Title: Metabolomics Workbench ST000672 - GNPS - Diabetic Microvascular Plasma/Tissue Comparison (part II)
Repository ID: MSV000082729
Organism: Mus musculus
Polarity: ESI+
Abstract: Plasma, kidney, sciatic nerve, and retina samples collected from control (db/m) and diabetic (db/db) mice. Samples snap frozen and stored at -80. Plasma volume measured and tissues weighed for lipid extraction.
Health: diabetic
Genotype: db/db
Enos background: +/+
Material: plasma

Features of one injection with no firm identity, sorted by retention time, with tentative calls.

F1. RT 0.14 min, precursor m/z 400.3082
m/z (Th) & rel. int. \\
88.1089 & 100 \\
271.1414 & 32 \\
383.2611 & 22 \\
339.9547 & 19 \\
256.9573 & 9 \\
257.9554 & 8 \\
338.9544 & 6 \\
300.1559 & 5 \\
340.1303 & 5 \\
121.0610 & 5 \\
Best ion formula, uncertain: C22H42NO5+. This scan alone may not settle the call.

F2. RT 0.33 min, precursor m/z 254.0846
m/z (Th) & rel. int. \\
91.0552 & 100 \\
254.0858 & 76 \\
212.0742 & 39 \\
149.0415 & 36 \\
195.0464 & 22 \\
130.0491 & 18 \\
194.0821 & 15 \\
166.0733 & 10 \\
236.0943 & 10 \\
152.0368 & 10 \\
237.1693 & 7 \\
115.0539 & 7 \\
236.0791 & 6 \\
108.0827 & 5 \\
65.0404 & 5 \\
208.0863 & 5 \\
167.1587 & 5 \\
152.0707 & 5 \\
C12H16NO3S+; most likely C12H15NO3S as [M+H]+. No structure assigned.
Peak assignments: 254.0858 C12H16NO3S+ (precursor) | 212.0742 C10H14NO2S+ (C2H2O lost) | 194.0821 C10H12NO3+ (C2H4S lost) | 152.0707 C8H10NO2+ | 149.0415 C9H9S+ | 115.0539 C9H7+ | 91.0552 C7H7+
Possible structures for C12H15NO3S [M+H]+ (probability): 40% Benzylmercapturic acid, CC(=O)NC(CSCc1ccccc1)C(=O)O | 14% Thiorphan, O=C(O)CNC(=O)C(CS)Cc1ccccc1 | 46% something else

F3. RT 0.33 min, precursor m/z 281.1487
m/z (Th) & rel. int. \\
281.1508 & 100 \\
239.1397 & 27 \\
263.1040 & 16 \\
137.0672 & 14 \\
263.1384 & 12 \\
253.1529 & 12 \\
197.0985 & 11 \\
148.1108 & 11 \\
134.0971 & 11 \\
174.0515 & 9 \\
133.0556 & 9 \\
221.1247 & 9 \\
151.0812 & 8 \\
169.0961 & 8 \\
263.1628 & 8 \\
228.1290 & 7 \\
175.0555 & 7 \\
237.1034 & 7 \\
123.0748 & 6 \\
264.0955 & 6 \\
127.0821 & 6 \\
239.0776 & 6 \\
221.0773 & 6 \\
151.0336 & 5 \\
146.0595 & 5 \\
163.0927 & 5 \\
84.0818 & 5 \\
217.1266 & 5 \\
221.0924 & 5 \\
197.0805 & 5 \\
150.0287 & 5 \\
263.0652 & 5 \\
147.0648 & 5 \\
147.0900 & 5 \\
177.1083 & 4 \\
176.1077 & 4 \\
Neutral losses: H2O to 263.1384, C2H2O to 239.1397. By mass alone: 134.0971 C9H12N+, 84.0818 C5H10N+.

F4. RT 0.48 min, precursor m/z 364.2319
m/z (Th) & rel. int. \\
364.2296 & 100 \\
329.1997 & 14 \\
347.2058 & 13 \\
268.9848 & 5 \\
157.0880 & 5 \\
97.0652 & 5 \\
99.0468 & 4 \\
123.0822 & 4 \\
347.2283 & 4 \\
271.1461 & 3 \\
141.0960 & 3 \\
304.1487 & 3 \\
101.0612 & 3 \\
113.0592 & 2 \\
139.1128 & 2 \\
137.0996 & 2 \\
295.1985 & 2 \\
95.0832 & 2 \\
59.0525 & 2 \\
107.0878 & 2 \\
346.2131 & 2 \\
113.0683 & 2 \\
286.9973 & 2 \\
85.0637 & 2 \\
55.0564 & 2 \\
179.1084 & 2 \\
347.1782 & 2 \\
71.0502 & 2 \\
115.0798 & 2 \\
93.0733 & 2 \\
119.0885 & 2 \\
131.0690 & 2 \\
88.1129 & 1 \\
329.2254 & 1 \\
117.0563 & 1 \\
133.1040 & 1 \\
Neutral losses: NH3 to 347.2058. By mass alone: 139.1128 C9H15O+, 88.1129 C5H14N+, 71.0502 C4H7O+.

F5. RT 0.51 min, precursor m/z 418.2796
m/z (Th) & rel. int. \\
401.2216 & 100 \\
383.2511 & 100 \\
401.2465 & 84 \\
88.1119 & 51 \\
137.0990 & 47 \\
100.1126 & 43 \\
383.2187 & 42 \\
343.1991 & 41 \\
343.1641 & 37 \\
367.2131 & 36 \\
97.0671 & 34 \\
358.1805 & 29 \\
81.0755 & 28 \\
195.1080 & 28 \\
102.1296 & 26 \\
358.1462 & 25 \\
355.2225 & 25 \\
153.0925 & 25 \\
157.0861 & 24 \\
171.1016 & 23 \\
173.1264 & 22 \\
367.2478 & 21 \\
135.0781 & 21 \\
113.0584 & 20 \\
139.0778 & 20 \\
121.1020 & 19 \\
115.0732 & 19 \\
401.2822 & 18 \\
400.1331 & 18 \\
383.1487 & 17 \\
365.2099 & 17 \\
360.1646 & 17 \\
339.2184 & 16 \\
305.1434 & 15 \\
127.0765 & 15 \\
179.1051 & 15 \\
By mass alone: 127.0765 C7H11O2+, 121.1020 C9H13+, 100.1126 C6H14N+, 88.1119 C5H14N+.

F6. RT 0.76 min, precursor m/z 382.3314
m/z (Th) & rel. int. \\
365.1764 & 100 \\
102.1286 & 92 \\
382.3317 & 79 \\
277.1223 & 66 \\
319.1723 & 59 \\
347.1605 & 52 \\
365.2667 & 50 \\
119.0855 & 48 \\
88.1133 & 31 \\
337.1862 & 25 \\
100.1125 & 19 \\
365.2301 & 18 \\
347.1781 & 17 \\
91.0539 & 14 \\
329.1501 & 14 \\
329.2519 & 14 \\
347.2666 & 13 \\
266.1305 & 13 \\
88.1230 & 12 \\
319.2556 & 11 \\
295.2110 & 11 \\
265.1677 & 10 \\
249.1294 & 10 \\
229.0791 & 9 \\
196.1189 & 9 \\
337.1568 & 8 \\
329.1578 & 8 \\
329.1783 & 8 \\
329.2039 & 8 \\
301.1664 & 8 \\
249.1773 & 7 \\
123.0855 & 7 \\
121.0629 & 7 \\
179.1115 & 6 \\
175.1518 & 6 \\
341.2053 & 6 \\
Best ion formula, uncertain: C23H44NO3+.

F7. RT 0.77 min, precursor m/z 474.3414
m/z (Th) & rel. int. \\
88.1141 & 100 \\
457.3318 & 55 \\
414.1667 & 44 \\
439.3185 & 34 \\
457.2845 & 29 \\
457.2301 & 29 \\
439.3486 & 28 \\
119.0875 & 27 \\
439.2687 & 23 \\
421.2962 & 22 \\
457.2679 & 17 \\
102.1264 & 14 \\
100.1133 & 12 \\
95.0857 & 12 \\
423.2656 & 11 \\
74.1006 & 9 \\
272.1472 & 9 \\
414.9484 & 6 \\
By mass alone: 100.1133 C6H14N+, 95.0857 C7H11+.

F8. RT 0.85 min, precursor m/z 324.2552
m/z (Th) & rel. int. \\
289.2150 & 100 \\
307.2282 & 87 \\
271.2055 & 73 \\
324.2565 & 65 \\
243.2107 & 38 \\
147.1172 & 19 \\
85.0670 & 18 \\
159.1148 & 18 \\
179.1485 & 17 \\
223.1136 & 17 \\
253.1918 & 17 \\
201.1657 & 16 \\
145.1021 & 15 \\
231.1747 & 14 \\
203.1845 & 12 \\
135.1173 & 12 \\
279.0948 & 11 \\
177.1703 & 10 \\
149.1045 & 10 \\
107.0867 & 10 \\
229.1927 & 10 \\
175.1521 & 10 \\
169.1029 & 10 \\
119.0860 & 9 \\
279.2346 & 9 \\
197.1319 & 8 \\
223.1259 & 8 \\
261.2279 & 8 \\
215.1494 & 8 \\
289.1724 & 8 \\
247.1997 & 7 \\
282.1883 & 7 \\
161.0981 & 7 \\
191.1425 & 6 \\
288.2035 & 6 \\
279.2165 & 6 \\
Ion formula C19H34NO3+; adduct and structure open.
Peak assignments: 324.2565 C19H34NO3+ (precursor) | 307.2282 C19H31O3+ (NH3 lost) | 271.2055 C19H27O+ (2 H2O + NH3 lost) | 243.2107 C18H27+ (CH7NO3 lost) | 231.1747 C16H23O+ (C3H11NO2 lost) | 191.1425 C13H19O+ | 147.1172 C11H15+ | 145.1021 C11H13+ | 135.1173 C10H15+ | 119.0860 C9H11+ | 107.0867 C8H11+
Possible structures for C19H30O3 [M+NH4]+ (probability): 11% Oxandrolone, CC12COC(=O)CC1CCC1C2CCC2(C)C1CCC2(C)O | 89% something else

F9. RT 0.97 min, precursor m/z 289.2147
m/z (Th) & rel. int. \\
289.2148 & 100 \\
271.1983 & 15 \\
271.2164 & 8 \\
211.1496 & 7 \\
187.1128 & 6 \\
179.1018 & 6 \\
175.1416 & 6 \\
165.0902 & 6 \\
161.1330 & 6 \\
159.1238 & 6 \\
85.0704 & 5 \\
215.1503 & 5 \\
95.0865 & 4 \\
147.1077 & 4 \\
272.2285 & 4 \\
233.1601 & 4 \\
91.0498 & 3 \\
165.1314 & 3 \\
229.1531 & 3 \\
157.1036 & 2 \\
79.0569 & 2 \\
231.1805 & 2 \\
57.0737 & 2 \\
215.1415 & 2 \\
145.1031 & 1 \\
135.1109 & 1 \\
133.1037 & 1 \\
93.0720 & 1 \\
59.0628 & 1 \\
By mass alone: 95.0865 C7H11+.

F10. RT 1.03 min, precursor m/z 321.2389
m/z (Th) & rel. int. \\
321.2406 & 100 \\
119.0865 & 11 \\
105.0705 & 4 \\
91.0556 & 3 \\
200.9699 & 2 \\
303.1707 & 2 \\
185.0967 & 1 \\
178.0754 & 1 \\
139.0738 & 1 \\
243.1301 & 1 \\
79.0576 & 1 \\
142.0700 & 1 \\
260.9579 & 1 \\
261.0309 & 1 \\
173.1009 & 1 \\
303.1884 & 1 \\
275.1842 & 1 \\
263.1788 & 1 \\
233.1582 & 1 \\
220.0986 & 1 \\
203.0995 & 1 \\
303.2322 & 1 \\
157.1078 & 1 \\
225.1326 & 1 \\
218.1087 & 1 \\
Best ion formula, uncertain: C18H34NaO3+. Another ion of the same compound would help confirm this.
Peak assignments: 321.2406 C18H34NaO3+ (precursor) | 303.2322 C18H32NaO2+ (H2O lost) | 139.0738 C6H12NaO2+ | 119.0865 C9H11+ | 105.0705 C8H9+

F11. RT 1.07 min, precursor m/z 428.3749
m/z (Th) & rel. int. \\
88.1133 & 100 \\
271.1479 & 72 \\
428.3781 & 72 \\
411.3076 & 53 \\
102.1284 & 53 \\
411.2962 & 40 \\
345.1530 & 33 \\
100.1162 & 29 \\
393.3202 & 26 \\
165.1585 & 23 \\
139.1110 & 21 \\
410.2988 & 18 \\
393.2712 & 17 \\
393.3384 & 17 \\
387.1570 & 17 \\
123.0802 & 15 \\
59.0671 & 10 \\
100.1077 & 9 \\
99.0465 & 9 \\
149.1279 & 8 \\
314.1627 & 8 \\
Neutral losses: H2O + NH3 to 393.3384. By mass alone: 149.1279 C6H17N2O2+, 102.1284 C6H16N+, 88.1133 C5H14N+.

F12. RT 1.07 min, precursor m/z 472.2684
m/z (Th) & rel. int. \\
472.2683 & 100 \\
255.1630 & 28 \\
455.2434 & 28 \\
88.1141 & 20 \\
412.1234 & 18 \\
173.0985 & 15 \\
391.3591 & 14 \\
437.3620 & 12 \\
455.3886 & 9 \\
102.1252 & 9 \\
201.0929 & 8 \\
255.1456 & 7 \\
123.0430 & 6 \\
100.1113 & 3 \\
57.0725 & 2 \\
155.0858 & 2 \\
Neutral losses: NH3 to 455.2434. By mass alone: 155.0858 C12H11+.

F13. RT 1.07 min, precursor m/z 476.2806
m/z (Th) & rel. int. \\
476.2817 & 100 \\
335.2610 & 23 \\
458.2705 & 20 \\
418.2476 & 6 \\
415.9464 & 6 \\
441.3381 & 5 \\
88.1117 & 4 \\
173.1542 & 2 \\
Neutral losses: H2O to 458.2705. Formula candidates: C30H38NO4+ 0.86. Top candidate: [M+H]+ of C30H37NO4. Assuming C30H38NO4+: peaks explained: 458.2705 C30H36NO3+, 173.1542 C10H21O2+, 88.1117 C5H14N+.

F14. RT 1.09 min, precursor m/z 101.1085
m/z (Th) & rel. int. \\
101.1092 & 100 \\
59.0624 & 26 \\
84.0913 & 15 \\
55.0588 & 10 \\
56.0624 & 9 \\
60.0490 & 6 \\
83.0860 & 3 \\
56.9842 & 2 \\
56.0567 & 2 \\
Neutral losses: C3H6 to 59.0624.

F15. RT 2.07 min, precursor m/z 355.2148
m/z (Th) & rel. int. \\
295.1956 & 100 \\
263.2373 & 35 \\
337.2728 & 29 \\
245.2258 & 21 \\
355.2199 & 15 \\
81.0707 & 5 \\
Neutral losses: C2H4O2 to 295.1956. By mass alone: 81.0707 C6H9+.

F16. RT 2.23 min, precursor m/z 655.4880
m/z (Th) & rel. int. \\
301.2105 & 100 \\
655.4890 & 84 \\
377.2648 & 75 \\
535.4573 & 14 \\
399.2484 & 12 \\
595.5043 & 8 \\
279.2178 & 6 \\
Formula candidates: C34H68N2NaO8+ 0.14.
